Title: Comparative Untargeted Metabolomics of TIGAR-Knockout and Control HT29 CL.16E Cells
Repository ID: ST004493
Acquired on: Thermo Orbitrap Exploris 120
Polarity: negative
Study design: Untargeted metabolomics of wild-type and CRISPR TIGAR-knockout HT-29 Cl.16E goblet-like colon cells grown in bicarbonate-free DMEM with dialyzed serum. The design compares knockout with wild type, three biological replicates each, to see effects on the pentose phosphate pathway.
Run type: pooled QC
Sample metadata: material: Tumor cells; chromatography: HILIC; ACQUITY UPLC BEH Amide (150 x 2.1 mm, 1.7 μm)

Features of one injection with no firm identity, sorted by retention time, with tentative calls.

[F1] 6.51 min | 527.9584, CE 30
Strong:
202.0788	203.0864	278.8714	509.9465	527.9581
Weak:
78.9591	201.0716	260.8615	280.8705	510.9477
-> Reads as inorganic or metal-containing ion. (p = 0.80)

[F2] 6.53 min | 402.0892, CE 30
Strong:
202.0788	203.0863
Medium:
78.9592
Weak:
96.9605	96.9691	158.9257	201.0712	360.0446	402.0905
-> Ranked ion formulas (unconfirmed): C23H17NO4P- (score 0.12, explains 74%).

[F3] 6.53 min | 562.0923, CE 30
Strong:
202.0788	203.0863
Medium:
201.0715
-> Ranked ion formulas (unconfirmed): C16H25N3O17P- (score 0.26, explains 94%).

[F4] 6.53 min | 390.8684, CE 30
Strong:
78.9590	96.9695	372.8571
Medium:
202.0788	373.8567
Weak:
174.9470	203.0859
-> Reads as inorganic or metal-containing ion. (p = 0.80)

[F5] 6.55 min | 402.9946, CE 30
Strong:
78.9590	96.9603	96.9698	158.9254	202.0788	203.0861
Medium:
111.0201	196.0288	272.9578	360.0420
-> Ion formula C9H13N2O12P2-; adduct and structure open.

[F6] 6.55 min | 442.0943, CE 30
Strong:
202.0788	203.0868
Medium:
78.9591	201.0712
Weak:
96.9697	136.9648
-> Ranked ion formulas (unconfirmed): C19H22Cl2N3O5- (score 0.32, explains 100%).

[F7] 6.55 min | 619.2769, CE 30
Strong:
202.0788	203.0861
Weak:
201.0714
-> Ranked ion formulas (unconfirmed): C24H49N2O12P2- (score 0.11, explains 89%).

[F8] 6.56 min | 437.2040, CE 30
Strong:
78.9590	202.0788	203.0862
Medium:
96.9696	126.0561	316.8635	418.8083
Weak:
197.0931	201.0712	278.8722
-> Not annotated.

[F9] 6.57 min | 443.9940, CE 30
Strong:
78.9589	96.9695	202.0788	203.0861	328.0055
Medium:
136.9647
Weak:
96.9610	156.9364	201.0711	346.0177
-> Ranked ion formulas (unconfirmed): C11H15N3O10PS2- (score 0.14, explains 91%).

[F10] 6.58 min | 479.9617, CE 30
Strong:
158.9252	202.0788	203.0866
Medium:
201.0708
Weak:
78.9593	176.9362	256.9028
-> C9H13N3O14P3-; most likely C9H14N3O14P3 as [M-H]-. No structure assigned. Much of the strong signal is not assigned to this ion.

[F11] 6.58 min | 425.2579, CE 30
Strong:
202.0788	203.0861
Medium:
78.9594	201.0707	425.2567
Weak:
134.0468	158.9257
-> Ranked ion formulas (unconfirmed): C22H38N2O4P- (score 0.12, explains 71%); C20H43O5P2- (score 0.09, explains 76%). The spectrum may be mixed.

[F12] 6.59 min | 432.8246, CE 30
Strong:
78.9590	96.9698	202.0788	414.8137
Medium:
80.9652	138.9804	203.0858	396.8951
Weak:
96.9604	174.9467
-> Reads as inorganic or metal-containing ion. (p = 0.80)

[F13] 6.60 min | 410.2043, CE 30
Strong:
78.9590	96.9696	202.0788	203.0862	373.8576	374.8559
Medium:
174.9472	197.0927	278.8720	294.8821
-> Unassigned.

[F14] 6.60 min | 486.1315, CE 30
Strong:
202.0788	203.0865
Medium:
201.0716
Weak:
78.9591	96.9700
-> Ranked ion formulas (unconfirmed): C24H25NO8P- (score 0.51, explains 84%). The first would be C24H26NO8P as [M-H]-. If C24H25NO8P-: peaks explained: 96.9700 H2O4P-, 78.9591 O3P-. The spectrum may be mixed.

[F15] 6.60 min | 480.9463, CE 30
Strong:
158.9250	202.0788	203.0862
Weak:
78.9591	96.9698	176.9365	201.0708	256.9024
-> Reads as inorganic or metal-containing ion. This scan alone may not settle the call. (p = 0.78) The spectrum may be mixed.

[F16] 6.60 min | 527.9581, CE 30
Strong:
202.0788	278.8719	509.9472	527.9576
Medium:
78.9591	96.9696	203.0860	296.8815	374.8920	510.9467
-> Reads as inorganic or metal-containing ion. (p = 0.80)

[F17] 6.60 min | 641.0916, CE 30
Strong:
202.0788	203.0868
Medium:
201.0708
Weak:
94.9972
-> Ranked ion formulas (unconfirmed): C26H26O17P- (score 0.57, explains 85%); C37H23O7P2- (score 0.11, explains 85%). The first would be C26H27O17P as [M-H]-.

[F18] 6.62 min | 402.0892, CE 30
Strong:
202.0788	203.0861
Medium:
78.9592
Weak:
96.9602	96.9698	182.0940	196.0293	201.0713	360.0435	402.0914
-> Ranked ion formulas (unconfirmed): C16H21ClN3O5S- (score 0.19, explains 87%).

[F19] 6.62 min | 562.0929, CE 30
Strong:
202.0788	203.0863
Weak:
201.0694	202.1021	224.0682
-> Ranked ion formulas (unconfirmed): C17H29N3O12PS2- (score 0.38, explains 90%).

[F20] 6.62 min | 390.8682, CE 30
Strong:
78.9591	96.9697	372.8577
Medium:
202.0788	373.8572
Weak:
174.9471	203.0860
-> Reads as inorganic or metal-containing ion. (p = 0.80)

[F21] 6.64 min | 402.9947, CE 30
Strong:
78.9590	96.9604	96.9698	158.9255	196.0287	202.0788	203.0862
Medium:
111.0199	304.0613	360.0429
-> Ion formula C9H13N2O12P2-; adduct and structure open. (p = 1.00).
Peaks: m/z 78.9590 O3P-; m/z 96.9698 H2O4P-; m/z 111.0199 C4H3N2O2-; m/z 196.0287 C9H9O3P-•

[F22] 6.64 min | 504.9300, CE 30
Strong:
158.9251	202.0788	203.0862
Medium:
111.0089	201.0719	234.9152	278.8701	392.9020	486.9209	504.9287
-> Precursor loses H2O to 486.9209.

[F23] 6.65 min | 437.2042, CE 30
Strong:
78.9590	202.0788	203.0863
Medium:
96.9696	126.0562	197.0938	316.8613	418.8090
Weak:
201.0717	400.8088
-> Unknown.

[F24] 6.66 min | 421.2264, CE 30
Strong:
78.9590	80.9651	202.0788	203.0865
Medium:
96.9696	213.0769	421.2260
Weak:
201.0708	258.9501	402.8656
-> Ranked ion formulas (unconfirmed): C20H37O7S- (score 0.19, explains 52%).

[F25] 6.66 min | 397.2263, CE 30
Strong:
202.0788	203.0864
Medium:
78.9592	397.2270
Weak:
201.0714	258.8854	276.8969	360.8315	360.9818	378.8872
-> Ranked ion formulas (unconfirmed): C20H34N2O4P- (score 0.12, explains 60%). The spectrum may be mixed.

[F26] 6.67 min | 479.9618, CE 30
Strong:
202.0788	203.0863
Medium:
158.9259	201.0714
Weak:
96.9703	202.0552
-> C9H13N3O14P3-; most likely C9H14N3O14P3 as [M-H]-. No structure assigned. Much of the strong signal is not assigned to this ion.

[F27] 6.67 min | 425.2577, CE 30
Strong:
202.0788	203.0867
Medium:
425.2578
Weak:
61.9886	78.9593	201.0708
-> Ranked ion formulas (unconfirmed): C22H38N2O4P- (score 0.12, explains 74%). The spectrum may be mixed.

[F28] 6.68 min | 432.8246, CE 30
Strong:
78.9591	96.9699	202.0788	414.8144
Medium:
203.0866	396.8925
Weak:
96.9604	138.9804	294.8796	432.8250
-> Reads as inorganic or metal-containing ion. (p = 0.80)

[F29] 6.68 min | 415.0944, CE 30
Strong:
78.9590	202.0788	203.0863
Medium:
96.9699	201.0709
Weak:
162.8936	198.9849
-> Ranked ion formulas (unconfirmed): C13H24N2O9PS- (score 0.56, explains 84%). The first would be C13H25N2O9PS as [M-H]-. If C13H24N2O9PS-: peaks explained: 96.9699 H2O4P-, 78.9590 O3P-.

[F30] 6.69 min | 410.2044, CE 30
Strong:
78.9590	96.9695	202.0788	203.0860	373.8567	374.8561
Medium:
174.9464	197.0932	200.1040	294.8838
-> Unassigned.

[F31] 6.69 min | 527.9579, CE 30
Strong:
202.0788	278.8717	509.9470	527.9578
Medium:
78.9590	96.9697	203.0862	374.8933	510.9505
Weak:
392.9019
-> Reads as inorganic or metal-containing ion. (p = 0.80)

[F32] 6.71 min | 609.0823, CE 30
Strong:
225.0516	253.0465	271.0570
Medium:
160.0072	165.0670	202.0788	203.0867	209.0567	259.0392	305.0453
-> Unassigned.

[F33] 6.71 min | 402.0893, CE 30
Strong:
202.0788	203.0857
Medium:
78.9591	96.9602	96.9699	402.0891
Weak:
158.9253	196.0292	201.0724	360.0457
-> Ranked ion formulas (unconfirmed): C15H21N3O6PS- (score 0.19, explains 80%).

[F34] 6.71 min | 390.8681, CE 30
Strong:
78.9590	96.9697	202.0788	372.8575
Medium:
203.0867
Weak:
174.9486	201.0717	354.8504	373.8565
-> Reads as inorganic or metal-containing ion. (p = 0.80)
